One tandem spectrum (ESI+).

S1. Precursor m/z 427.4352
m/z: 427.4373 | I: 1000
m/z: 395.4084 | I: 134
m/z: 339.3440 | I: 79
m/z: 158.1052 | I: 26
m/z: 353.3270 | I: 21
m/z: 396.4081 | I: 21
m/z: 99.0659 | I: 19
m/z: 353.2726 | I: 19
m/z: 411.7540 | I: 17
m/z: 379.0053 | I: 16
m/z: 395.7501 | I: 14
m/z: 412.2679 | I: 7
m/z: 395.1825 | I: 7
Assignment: Precursor loses CH4O to 395.4084. Elutes at 16.7 min.

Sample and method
Organism or sample type: Mus musculus
Mass spectrometer: 6545 Q-TOF LC/MS
Sample metadata: treatment: ARDS, sham treatment; material: bronchoalveolar lavage fluid; health: ARDS; latitude and longitude as deposited: 40.00 N, 83.02 W; extract: chloroform-methanol-water (1:3:1)
Study: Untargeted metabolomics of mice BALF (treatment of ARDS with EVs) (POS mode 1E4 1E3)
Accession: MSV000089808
